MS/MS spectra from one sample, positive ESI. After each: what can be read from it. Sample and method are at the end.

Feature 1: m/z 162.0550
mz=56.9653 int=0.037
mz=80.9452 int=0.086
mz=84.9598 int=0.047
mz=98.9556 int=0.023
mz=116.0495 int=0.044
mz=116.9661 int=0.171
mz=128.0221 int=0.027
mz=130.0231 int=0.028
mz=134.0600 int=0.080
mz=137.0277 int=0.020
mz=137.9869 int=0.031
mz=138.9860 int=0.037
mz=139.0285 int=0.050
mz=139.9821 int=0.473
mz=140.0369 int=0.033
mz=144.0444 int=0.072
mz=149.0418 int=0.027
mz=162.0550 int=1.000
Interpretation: The ion is C9H8NO2+. May be an in-source fragment. RT = 88 s

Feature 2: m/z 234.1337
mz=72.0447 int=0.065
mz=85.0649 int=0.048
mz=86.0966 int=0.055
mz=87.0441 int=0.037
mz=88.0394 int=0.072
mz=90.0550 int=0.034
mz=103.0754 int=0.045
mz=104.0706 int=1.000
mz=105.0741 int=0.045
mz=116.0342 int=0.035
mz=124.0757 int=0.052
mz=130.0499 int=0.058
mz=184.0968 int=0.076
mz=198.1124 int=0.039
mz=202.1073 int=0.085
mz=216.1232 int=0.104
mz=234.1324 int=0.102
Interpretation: [M+H]+ of C10H19NO5; best candidate, uncertain: Methyl pantothenate, COC(=O)CCNC(=O)C(O)C(C)(C)CO. Likely class: Carboxylic acids and derivatives. RT = 92 s.
Assigned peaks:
  72.0447 C3H6NO+ (loss of C7H14O4)
  85.0649 C5H9O+ (loss of C5H11NO4)
  86.0966 C5H12N+ (loss of C5H8O5)
  88.0394 C3H6NO2+ (loss of C7H14O3)
  103.0754 C5H11O2+ (loss of C5H9NO3)
  104.0706 C4H10NO2+ (loss of C6H10O3)
  124.0757 C7H10NO+ (loss of C3H10O4)
  130.0499 C5H8NO3+ (loss of C5H12O2)
  184.0968 C9H14NO3+ (loss of CH6O2)
  202.1073 C9H16NO4+ (loss of CH4O)
  216.1232 C10H18NO4+ (loss of H2O)
  234.1324 precursor
Possible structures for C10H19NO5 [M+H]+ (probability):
  Methyl pantothenate, COC(=O)CCNC(=O)C(O)C(C)(C)CO, p=0.65
  none of these, p=0.35

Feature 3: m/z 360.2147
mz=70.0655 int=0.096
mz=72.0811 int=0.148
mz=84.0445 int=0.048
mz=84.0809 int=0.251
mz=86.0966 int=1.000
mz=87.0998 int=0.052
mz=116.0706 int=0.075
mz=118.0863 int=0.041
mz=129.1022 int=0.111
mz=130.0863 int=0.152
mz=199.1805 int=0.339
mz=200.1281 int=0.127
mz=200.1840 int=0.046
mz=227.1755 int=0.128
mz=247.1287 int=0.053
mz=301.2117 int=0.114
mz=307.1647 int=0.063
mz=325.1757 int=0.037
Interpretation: [M+H]+ of C16H29N3O6; a weak lead is Leu-Leu-Asp, CC(C)CC(N)C(=O)NC(CC(C)C)C(=O)NC(CC(=O)O)C(=O)O or something close to it. RT = 93 s.
Assigned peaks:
  70.0655 C4H8N+
  72.0811 C4H10N+
  84.0445 C4H6NO+
  84.0809 C5H10N+
  86.0966 C5H12N+
  116.0706 C5H10NO2+
  118.0863 C5H12NO2+
  129.1022 C6H13N2O+
  130.0863 C6H12NO2+
  199.1805 C11H23N2O+ (loss of C5H7NO5)
  200.1281 C10H18NO3+ (loss of C6H12N2O3)
  227.1755 C12H23N2O2+ (loss of C4H7NO4)
  247.1287 C10H19N2O5+ (loss of C6H11NO)
  301.2117 C15H29N2O4+ (loss of CHNO2)
  307.1647 C16H23N2O4+ (loss of 2 H2O + NH3)
Possible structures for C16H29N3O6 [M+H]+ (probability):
  Leu-Leu-Asp, CC(C)CC(N)C(=O)NC(CC(C)C)C(=O)NC(CC(=O)O)C(=O)O, p=0.30
  Leu-Ile-Asp, CCC(C)C(NC(=O)C(N)CC(C)C)C(=O)NC(CC(=O)O)C(=O)O, p=0.07
  Ile-Leu-Asp, CCC(C)C(N)C(=O)NC(CC(C)C)C(=O)NC(CC(=O)O)C(=O)O, p=0.05
  Ile-Ile-Asp, CCC(C)C(N)C(=O)NC(C(=O)NC(CC(=O)O)C(=O)O)C(C)CC, p=0.05
  none of these, p=0.53

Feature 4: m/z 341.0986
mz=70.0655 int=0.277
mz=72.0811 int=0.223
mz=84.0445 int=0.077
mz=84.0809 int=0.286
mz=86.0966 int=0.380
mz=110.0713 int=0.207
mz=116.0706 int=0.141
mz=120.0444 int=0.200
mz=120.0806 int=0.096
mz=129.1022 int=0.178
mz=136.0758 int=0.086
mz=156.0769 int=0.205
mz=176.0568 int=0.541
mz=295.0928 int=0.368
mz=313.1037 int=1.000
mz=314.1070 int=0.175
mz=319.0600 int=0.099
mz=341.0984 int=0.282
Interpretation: Likely formula C15H12N6O4 ([M+H]+, ion C15H13N6O4+). RT = 98 s.
Assigned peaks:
  84.0445 C4H6NO+
  110.0713 C5H8N3+
  120.0444 C7H6NO+
  176.0568 C7H6N5O+ (loss of C8H7NO3)
  295.0928 C14H11N6O2+ (loss of CH2O2)
  313.1037 C14H13N6O3+ (loss of CO)
  341.0984 precursor
Possible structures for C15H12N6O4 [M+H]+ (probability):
  Nc1nc2ncc(CN(C=O)c3ccc(C(=O)O)cc3)nc2c(=O)[nH]1, p=0.44
  Nc1nc2ncc(CNc3ccc(C(=O)C(=O)O)cc3)nc2c(=O)[nH]1, p=0.12
  Nc1nc2ncc(CNc3ccc(C(=O)OC=O)cc3)nc2c(=O)[nH]1 (in silico), p=0.03
  none of these, p=0.41

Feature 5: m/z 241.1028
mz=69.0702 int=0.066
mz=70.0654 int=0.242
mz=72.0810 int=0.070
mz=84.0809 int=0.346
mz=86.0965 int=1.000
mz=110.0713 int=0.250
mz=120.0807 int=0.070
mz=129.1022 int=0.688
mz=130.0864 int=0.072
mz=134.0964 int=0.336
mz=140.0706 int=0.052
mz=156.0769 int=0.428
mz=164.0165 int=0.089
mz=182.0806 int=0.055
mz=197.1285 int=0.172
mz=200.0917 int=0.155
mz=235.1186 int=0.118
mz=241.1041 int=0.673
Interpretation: Small ions: 70.0654 C4H8N+, 69.0702 C5H9+. Commonly read as 70.0654 (proline immonium), though other structures fit. RT = 88 s

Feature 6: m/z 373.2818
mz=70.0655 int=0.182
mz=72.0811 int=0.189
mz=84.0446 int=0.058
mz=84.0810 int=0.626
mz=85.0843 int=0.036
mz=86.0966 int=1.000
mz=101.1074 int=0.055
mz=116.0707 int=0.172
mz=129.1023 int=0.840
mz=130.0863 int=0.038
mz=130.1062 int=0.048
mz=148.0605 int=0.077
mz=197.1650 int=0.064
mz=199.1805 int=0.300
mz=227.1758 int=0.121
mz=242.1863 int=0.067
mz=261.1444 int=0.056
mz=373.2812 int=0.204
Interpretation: Likely formula C18H36N4O4 ([M+H]+, ion C18H37N4O4+). Likely class: Polypeptides. RT = 98 s.
Assigned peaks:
  70.0655 C4H8N+
  72.0811 C4H10N+
  84.0446 C4H6NO+
  84.0810 C5H10N+
  86.0966 C5H12N+
  101.1074 C5H13N2+
  116.0707 C5H10NO2+
  129.1023 C6H13N2O+
  148.0605 C5H10NO4+
  197.1650 C11H21N2O+ (loss of C7H16N2O3)
  199.1805 C11H23N2O+ (loss of C7H14N2O3)
  227.1758 C12H23N2O2+ (loss of C6H14N2O2)
  242.1863 C12H24N3O2+ (loss of C6H13NO2)
  373.2812 precursor
Possible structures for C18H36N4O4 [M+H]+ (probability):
  Lys-Leu-Leu, CC(C)CC(NC(=O)C(CC(C)C)NC(=O)C(N)CCCCN)C(=O)O, p=0.08
  Lys-Leu-Ile, CCC(C)C(NC(=O)C(CC(C)C)NC(=O)C(N)CCCCN)C(=O)O, p=0.04
  Lys-Ile-Leu, CCC(C)C(NC(=O)C(N)CCCCN)C(=O)NC(CC(C)C)C(=O)O, p=0.04
  Lys-Ile-Ile, CCC(C)C(NC(=O)C(NC(=O)C(N)CCCCN)C(C)CC)C(=O)O, p=0.04
  none of these, p=0.80

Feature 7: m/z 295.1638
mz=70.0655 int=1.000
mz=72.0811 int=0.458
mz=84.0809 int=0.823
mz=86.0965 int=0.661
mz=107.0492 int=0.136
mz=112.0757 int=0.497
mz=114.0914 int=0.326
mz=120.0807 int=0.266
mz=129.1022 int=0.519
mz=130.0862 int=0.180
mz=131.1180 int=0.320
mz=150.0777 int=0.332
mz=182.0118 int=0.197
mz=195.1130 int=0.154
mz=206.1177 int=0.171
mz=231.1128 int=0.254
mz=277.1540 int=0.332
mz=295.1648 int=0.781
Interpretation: Ion formula probably C15H23N2O4+. RT = 95 s.
Assigned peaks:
  70.0655 C4H8N+
  72.0811 C4H10N+
  84.0809 C5H10N+
  86.0965 C5H12N+
  107.0492 C7H7O+ (loss of C8H16N2O3)
  112.0757 C6H10NO+ (loss of C9H13NO3)
  114.0914 C6H12NO+ (loss of C9H11NO3)
  120.0807 C8H10N+ (loss of C7H13NO4)
  129.1022 C6H13N2O+ (loss of C9H10O3)
  130.0862 C6H12NO2+ (loss of C9H11NO2)
  131.1180 C6H15N2O+ (loss of C9H8O3)
  195.1130 C10H15N2O2+ (loss of C5H8O2)
  206.1177 C12H16NO2+ (loss of C3H7NO2)
  231.1128 C13H15N2O2+ (loss of C2H8O2)
  277.1540 C15H21N2O3+ (loss of H2O)
  295.1648 precursor
Possible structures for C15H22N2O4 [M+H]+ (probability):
  2-(6-aminohexanoylamino)-3-(4-hydroxyphenyl)propanoic acid, NCCCCCC(=O)NC(Cc1ccc(O)cc1)C(=O)O, p=0.11
  NCCCCC(NC(=O)CCc1ccc(O)cc1)C(=O)O (in silico), p=0.07
  none of these, p=0.82

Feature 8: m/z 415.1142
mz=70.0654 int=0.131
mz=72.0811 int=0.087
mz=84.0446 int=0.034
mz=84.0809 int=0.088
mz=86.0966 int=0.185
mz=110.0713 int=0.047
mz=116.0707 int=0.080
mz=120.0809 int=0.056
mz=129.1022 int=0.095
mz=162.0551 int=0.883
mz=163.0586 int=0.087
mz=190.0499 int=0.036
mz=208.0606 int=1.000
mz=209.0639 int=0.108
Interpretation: Ion formula probably C20H19N2O8+. RT = 91 s.
Assigned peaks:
  70.0654 C4H8N+
  72.0811 C4H10N+
  84.0809 C5H10N+
  116.0707 C5H10NO2+
  120.0809 C8H10N+
  162.0551 C9H8NO2+
  208.0606 C10H10NO4+

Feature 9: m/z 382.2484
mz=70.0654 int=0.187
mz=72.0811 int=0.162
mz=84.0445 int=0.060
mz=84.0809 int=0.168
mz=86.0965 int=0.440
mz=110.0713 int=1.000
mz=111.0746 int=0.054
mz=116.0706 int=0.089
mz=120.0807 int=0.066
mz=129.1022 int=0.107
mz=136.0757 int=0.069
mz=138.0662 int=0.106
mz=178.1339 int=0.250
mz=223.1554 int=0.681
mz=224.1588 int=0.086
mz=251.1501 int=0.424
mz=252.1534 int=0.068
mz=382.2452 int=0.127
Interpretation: Small ions: 120.0807 C8H10N+, 116.0706 C5H10NO2+, 86.0965 C5H12N+, 84.0809 C5H10N+, 84.0445 C4H6NO+, 72.0811 C4H10N+, 70.0654 C4H8N+. Commonly read as 86.0965 (leucine or isoleucine immonium), 84.0809 (lysine or pipecolate immonium), 70.0654 (proline immonium), though other structures fit. Candidate ion formulas, none certain: C23H32N3O2+ (80% of fragment height). RT = 95 s

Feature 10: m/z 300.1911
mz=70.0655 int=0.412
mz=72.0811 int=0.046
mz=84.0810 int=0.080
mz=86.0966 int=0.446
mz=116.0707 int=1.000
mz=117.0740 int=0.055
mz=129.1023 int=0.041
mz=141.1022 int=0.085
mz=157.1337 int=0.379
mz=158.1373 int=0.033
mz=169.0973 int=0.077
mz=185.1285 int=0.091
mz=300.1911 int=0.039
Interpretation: [M+H]+ of C14H25N3O4; a weak lead is Ala-Ile-Pro, CCC(C)C(NC(=O)C(C)N)C(=O)N1CCCC1C(=O)O or something close to it. RT = 90 s.
Assigned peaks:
  70.0655 C4H8N+
  72.0811 C4H10N+
  84.0810 C5H10N+
  86.0966 C5H12N+
  116.0707 C5H10NO2+ (loss of C9H16N2O2)
  129.1023 C6H13N2O+ (loss of C8H13NO3)
  141.1022 C7H13N2O+ (loss of C7H13NO3)
  157.1337 C8H17N2O+ (loss of C6H9NO3)
  169.0973 C8H13N2O2+ (loss of C6H13NO2)
  185.1285 C9H17N2O2+ (loss of C5H9NO2)
  300.1911 precursor
Possible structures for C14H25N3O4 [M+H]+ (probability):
  Ala-Ile-Pro, CCC(C)C(NC(=O)C(C)N)C(=O)N1CCCC1C(=O)O, p=0.50
  Ala-Leu-Pro, CC(C)CC(NC(=O)C(C)N)C(=O)N1CCCC1C(=O)O, p=0.04
  Leu-Ala-Pro, CC(C)CC(N)C(=O)NC(C)C(=O)N1CCCC1C(=O)O, p=0.03
  none of these, p=0.43

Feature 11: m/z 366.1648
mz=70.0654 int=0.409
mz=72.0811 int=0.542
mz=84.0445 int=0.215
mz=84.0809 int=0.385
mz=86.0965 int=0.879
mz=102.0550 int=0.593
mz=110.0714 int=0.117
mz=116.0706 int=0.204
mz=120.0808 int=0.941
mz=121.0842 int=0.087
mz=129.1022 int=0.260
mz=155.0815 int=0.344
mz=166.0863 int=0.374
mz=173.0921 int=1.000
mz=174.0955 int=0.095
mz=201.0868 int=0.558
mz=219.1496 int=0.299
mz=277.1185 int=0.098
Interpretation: [M+H]+ of C17H23N3O6; a weak lead is Glu-Ala-Phe, CC(NC(=O)C(N)CCC(=O)O)C(=O)NC(Cc1ccccc1)C(=O)O or something close to it. RT = 94 s.
Assigned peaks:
  70.0654 C4H8N+
  72.0811 C4H10N+
  84.0445 C4H6NO+
  84.0809 C5H10N+
  86.0965 C5H12N+
  102.0550 C4H8NO2+
  110.0714 C5H8N3+
  116.0706 C5H10NO2+
  120.0808 C8H10N+
  129.1022 C6H13N2O+
  155.0815 C7H11N2O2+
  166.0863 C9H12NO2+
  173.0921 C7H13N2O3+ (loss of C10H11NO3)
  201.0868 C8H13N2O4+ (loss of C9H11NO2)
  219.1496 C13H19N2O+ (loss of C4H5NO5)
  277.1185 C14H17N2O4+ (loss of C3H7NO2)
Possible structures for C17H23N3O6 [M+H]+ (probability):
  Glu-Ala-Phe, CC(NC(=O)C(N)CCC(=O)O)C(=O)NC(Cc1ccccc1)C(=O)O, p=0.42
  none of these, p=0.58

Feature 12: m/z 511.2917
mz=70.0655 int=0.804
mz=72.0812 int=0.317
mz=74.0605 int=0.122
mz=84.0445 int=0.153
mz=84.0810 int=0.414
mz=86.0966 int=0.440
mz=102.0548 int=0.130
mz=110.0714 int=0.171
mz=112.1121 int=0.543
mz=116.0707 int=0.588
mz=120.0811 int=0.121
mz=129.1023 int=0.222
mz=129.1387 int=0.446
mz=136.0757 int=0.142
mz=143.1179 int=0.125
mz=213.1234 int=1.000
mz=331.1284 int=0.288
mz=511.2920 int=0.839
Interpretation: Likely formula C28H38N4O5 ([M+H]+, ion C28H39N4O5+). A better scan would help confirm this. RT = 97 s.
Assigned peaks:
  70.0655 C4H8N+
  72.0812 C4H10N+
  74.0605 C3H8NO+
  84.0445 C4H6NO+
  84.0810 C5H10N+
  86.0966 C5H12N+
  102.0548 C4H8NO2+
  110.0714 C5H8N3+
  112.1121 C7H14N+
  116.0707 C5H10NO2+
  120.0811 C8H10N+
  129.1023 C6H13N2O+
  129.1387 C7H17N2+
  136.0757 C8H10NO+
  143.1179 C7H15N2O+
  213.1234 C10H17N2O3+
  331.1284 C17H19N2O5+ (loss of C11H20N2)
  511.2920 precursor
Possible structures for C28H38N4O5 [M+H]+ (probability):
  NCCCNCCCCNCCCN(C(=O)C=Cc1ccc(O)cc1)C(=O)C=Cc1ccc(O)c(O)c1, p=0.19
  O=C1CC(c2ccc(O)cc2)NCCCNCCCCN(C(=O)C=Cc2ccc(O)c(O)c2)CCCN1 (in silico), p=0.05
  none of these, p=0.76

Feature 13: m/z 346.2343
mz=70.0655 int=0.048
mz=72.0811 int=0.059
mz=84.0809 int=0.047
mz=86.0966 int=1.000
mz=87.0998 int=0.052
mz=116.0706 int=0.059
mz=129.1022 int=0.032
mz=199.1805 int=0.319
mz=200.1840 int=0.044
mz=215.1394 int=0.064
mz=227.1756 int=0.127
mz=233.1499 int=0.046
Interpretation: [M+H]+ of C16H31N3O5; a weak lead is Leu-Leu-Thr, CC(C)CC(N)C(=O)NC(CC(C)C)C(=O)NC(C(=O)O)C(C)O or something close to it. Likely class: Polypeptides. RT = 89 s.
Assigned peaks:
  70.0655 C4H8N+
  72.0811 C4H10N+
  84.0809 C5H10N+
  86.0966 C5H12N+
  116.0706 C5H10NO2+
  199.1805 C11H23N2O+ (loss of C5H9NO4)
  215.1394 C10H19N2O3+ (loss of C6H13NO2)
  227.1756 C12H23N2O2+ (loss of C4H9NO3)
  233.1499 C10H21N2O4+ (loss of C6H11NO)

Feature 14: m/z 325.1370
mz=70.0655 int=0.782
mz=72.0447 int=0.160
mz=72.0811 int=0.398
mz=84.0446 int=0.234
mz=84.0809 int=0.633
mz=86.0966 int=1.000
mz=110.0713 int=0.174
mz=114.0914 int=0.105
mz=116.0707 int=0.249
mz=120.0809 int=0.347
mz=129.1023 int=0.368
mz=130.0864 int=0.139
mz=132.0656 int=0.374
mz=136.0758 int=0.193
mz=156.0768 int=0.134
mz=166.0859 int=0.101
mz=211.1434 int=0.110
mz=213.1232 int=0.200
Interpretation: Ion formula probably C15H21N2O6+. A better scan would help confirm this. RT = 90 s.
Assigned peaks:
  70.0655 C4H8N+
  72.0447 C3H6NO+
  72.0811 C4H10N+
  84.0446 C4H6NO+
  84.0809 C5H10N+
  86.0966 C5H12N+
  114.0914 C6H12NO+
  116.0707 C5H10NO2+
  120.0809 C8H10N+
  129.1023 C6H13N2O+ (loss of C9H8O5)
  130.0864 C6H12NO2+ (loss of C9H9NO4)
  132.0656 C5H10NO3+ (loss of C10H11NO3)
  136.0758 C8H10NO+ (loss of C7H11NO5)
  166.0859 C9H12NO2+ (loss of C6H9NO4)
  211.1434 C11H19N2O2+ (loss of C4H2O4)
  213.1232 C10H17N2O3+ (loss of C5H4O3)
Possible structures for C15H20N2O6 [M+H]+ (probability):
  COC(=O)C(Cc1ccc(O)cc1)NC(=O)CCC(N)C(=O)O (in silico), p=0.11
  none of these, p=0.89

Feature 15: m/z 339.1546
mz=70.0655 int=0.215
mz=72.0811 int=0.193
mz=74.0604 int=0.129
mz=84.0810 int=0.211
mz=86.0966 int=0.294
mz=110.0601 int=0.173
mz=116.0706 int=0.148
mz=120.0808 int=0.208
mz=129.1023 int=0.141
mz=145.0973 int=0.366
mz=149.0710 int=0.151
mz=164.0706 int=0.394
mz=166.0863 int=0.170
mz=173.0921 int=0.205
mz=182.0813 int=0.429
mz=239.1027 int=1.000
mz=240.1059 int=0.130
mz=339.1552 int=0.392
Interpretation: Ion formula probably C16H23N2O6+. A better scan would help confirm this. RT = 91 s.
Assigned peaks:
  70.0655 C4H8N+
  72.0811 C4H10N+
  74.0604 C3H8NO+
  84.0810 C5H10N+
  86.0966 C5H12N+
  110.0601 C6H8NO+
  116.0706 C5H10NO2+
  120.0808 C8H10N+
  129.1023 C6H13N2O+
  145.0973 C6H13N2O2+ (loss of C10H10O4)
  149.0710 C8H9N2O+ (loss of C8H14O5)
  164.0706 C9H10NO2+ (loss of C7H13NO4)
  166.0863 C9H12NO2+ (loss of C7H11NO4)
  173.0921 C7H13N2O3+ (loss of C9H10O3)
  182.0813 C9H12NO3+ (loss of C7H11NO3)
  239.1027 C11H15N2O4+ (loss of C5H8O2)
  339.1552 precursor

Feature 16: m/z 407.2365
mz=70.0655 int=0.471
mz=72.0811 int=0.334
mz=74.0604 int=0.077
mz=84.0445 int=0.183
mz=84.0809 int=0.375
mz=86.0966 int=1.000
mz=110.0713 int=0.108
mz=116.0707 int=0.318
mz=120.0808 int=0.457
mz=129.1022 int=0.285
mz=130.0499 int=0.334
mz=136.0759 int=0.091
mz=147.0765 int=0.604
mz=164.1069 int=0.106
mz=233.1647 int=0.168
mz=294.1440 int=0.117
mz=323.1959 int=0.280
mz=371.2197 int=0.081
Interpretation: Small ions: 147.0765 C5H11N2O3+, 136.0759 C8H10NO+, 130.0499 C5H8NO3+, 120.0808 C8H10N+, 116.0707 C5H10NO2+, 86.0966 C5H12N+, 84.0809 C5H10N+, 84.0445 C4H6NO+, 74.0604 C3H8NO+, 72.0811 C4H10N+, 70.0655 C4H8N+. Commonly read as 120.0808 (phenylalanine immonium), 86.0966 (leucine or isoleucine immonium), 84.0809 (lysine or pipecolate immonium), though other structures fit. Candidate ion formulas, none certain: C22H35N2O3S+ (88% of fragment height). RT = 97 s

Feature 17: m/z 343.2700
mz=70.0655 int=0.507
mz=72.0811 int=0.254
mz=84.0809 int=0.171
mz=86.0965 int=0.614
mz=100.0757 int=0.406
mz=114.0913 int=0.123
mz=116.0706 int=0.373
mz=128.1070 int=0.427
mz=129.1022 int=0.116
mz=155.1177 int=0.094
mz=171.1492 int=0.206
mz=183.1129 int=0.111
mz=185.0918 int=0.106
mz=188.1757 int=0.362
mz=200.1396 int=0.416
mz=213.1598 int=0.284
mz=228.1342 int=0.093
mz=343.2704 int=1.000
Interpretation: Likely formula C17H34N4O3 ([M+H]+, ion C17H35N4O3+). RT = 88 s.
Assigned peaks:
  70.0655 C4H8N+
  72.0811 C4H10N+
  84.0809 C5H10N+
  86.0965 C5H12N+
  100.0757 C5H10NO+
  114.0913 C6H12NO+
  116.0706 C5H10NO2+
  128.1070 C7H14NO+
  129.1022 C6H13N2O+
  155.1177 C8H15N2O+ (loss of C9H20N2O2)
  171.1492 C9H19N2O+ (loss of C8H16N2O2)
  183.1129 C9H15N2O2+ (loss of C8H20N2O)
  185.0918 C8H13N2O3+ (loss of C9H22N2)
  188.1757 C9H22N3O+ (loss of C8H13NO2)
  200.1396 C9H18N3O2+ (loss of C8H17NO)
  213.1598 C11H21N2O2+ (loss of C6H14N2O)
  228.1342 C10H18N3O3+ (loss of C7H17N)
  343.2704 precursor

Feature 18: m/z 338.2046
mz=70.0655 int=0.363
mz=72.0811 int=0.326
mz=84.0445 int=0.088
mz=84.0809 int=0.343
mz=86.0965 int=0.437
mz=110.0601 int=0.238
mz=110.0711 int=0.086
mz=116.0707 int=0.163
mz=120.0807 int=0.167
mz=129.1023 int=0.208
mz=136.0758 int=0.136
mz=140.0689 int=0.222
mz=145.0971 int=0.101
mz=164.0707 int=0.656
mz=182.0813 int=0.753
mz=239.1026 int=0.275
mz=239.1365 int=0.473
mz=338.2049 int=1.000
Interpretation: Likely formula C15H29N3O4 ([M+Na]+, ion C15H29N3NaO4+). RT = 94 s.
Assigned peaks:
  70.0655 C4H8N+
  72.0811 C4H10N+
  84.0445 C4H6NO+
  84.0809 C5H10N+
  86.0965 C5H12N+
  110.0601 C6H8NO+
  110.0711 C5H8N3+
  116.0707 C5H10NO2+
  120.0807 C8H10N+
  129.1023 C6H13N2O+
  136.0758 C8H10NO+
  140.0689 C5H11NNaO2+ (loss of C10H18N2O2)
  145.0971 C6H13N2O2+ (loss of C9H16NNaO2)
  164.0707 C9H10NO2+ (loss of C6H19N2NaO2)
  182.0813 C9H12NO3+ (loss of C6H17N2NaO)
  239.1365 C10H20N2NaO3+ (loss of C5H9NO)
  338.2049 precursor
Possible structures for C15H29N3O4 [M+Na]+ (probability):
  CC(C)C(N)C(=O)NC(C(=O)NC(C(=O)O)C(C)C)C(C)C, p=0.23
  none of these, p=0.77

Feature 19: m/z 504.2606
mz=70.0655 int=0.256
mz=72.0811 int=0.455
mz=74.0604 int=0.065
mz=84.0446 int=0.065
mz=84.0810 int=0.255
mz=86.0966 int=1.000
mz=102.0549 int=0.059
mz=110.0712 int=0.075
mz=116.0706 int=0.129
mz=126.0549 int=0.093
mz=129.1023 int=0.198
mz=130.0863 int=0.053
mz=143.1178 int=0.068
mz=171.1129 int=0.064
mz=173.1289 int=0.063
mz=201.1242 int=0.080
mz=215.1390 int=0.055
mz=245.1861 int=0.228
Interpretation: Small ions: 116.0706 C5H10NO2+, 110.0712 C5H8N3+, 102.0549 C4H8NO2+, 86.0966 C5H12N+, 84.0810 C5H10N+, 84.0446 C4H6NO+, 74.0604 C3H8NO+, 72.0811 C4H10N+, 70.0655 C4H8N+. Commonly read as 86.0966 (leucine or isoleucine immonium), 84.0810 (lysine or pipecolate immonium), 70.0655 (proline immonium), though other structures fit. RT = 90 s

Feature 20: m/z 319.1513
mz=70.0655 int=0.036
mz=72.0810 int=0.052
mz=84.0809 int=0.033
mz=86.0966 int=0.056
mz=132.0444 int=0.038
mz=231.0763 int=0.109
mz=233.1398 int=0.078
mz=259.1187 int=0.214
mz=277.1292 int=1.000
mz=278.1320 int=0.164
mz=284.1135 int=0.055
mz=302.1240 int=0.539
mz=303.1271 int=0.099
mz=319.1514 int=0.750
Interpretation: Ion formula probably C14H19N6O3+. A better scan would help confirm this. RT = 95 s.
Assigned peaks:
  72.0810 C4H10N+
  86.0966 C5H12N+
  231.0763 C12H11N2O3+ (loss of C2H8N4)
  233.1398 C12H17N4O+ (loss of C2H2N2O2)
  259.1187 C13H15N4O2+ (loss of CH4N2O)
  277.1292 C13H17N4O3+ (loss of CH2N2)
  284.1135 C14H14N5O2+ (loss of H2O + NH3)
  302.1240 C14H16N5O3+ (loss of NH3)
  319.1514 precursor

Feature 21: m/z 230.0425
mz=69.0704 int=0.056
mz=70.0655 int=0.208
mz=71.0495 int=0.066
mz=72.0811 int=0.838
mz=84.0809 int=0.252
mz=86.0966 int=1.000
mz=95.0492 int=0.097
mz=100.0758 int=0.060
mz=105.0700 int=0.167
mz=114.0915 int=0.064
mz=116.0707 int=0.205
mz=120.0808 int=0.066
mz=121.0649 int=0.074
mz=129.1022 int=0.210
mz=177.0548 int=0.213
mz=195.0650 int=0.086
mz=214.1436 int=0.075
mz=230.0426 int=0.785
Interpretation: Ion formula probably C10H9NNaO4+. This ion alone may not settle the call. Some main peaks are unassigned, so the spectrum may be mixed. RT = 88 s

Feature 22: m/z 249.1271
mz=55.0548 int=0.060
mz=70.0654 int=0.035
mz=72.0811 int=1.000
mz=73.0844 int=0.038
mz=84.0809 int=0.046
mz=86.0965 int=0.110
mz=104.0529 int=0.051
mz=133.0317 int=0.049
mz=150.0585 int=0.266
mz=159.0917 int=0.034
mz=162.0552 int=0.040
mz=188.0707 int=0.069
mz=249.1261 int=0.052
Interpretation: Likely formula C10H20N2O3S ([M+H]+, ion C10H21N2O3S+). Likely class: Carboxylic acids and derivatives. RT = 93 s.
Assigned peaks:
  55.0548 C4H7+ (loss of C6H14N2O3S)
  72.0811 C4H10N+ (loss of C6H11NO3S)
  84.0809 C5H10N+ (loss of C5H11NO3S)
  86.0965 C5H12N+ (loss of C5H9NO3S)
  104.0529 C4H10NS+ (loss of C6H11NO3)
  133.0317 C5H9O2S+ (loss of C5H12N2O)
  150.0585 C5H12NO2S+ (loss of C5H9NO)
  249.1261 precursor
Possible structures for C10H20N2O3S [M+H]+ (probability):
  CSCCC(NC(=O)C(N)C(C)C)C(=O)O, p=0.30
  none of these, p=0.70

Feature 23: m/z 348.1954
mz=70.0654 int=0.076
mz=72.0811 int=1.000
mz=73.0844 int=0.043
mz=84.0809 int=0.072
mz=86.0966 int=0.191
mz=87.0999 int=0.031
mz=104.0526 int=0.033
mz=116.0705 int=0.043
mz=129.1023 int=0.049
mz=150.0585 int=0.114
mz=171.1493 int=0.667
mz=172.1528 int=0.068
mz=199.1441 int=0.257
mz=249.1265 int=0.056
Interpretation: [M+H]+ of C15H29N3O4S; a weak lead is Val-Val-Met, CSCCC(NC(=O)C(NC(=O)C(N)C(C)C)C(C)C)C(=O)O or something close to it. RT = 94 s.
Assigned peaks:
  70.0654 C4H8N+
  72.0811 C4H10N+
  84.0809 C5H10N+
  86.0966 C5H12N+
  116.0705 C5H10NO2+
  129.1023 C6H13N2O+
  150.0585 C5H12NO2S+ (loss of C10H18N2O2)
  171.1493 C9H19N2O+ (loss of C6H11NO3S)
  199.1441 C10H19N2O2+ (loss of C5H11NO2S)
  249.1265 C10H21N2O3S+ (loss of C5H9NO)
Possible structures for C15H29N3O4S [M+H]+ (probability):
  Val-Val-Met, CSCCC(NC(=O)C(NC(=O)C(N)C(C)C)C(C)C)C(=O)O, p=0.55
  none of these, p=0.45

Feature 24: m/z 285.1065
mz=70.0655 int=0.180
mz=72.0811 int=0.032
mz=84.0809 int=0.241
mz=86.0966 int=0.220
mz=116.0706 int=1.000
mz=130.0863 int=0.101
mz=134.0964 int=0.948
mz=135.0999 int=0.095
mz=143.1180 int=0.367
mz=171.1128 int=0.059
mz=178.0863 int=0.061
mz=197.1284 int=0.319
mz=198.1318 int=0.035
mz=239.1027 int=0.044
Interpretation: Small ions: 134.0964 C9H12N+, 116.0706 C5H10NO2+, 86.0966 C5H12N+, 84.0809 C5H10N+, 70.0655 C4H8N+. Commonly read as 86.0966 (leucine or isoleucine immonium), 84.0809 (lysine or pipecolate immonium), 70.0655 (proline immonium), though other structures fit. Candidate ion formulas, none certain: C12H17N2O6+ (91% of fragment height). RT = 96 s

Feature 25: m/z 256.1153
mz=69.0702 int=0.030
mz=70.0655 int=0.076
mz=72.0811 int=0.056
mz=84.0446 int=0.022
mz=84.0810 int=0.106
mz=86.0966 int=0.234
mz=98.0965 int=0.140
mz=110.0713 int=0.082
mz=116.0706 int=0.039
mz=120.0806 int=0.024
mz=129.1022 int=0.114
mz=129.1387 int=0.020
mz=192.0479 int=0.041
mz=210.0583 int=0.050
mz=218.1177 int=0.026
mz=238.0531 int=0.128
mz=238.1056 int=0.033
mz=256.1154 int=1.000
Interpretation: Likely formula C10H19NO5 ([M+Na]+, ion C10H19NNaO5+). RT = 93 s.
Assigned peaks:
  69.0702 C5H9+ (loss of C5H10NNaO5)
  70.0655 C4H8N+ (loss of C6H11NaO5)
  72.0811 C4H10N+ (loss of C6H9NaO5)
  84.0446 C4H6NO+ (loss of C6H13NaO4)
  84.0810 C5H10N+ (loss of C5H9NaO5)
  86.0966 C5H12N+ (loss of C5H7NaO5)
  98.0965 C6H12N+ (loss of C4H7NaO5)
  116.0706 C5H10NO2+ (loss of C5H9NaO3)
  120.0806 C8H10N+ (loss of C2H9NaO5)
  238.1056 C10H17NNaO4+ (loss of H2O)
  256.1154 precursor
Possible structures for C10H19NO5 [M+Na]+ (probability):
  Hopantenic acid, CC(C)(CO)C(O)C(=O)NCCCC(=O)O, p=0.45
  none of these, p=0.55

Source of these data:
Species: Mus musculus
Mass spectrometer: Q Exactive
Study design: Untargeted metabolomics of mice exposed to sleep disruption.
Preparation in this study: C18 reversed-phase UHPLC with Thermo Q Exactive, positive polarity LC-MS/MS.
Strain: C57BL/6N
Treatment: sleep disruption (group not specified)
Method: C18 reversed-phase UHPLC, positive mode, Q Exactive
Dataset: ONR MouseStudy
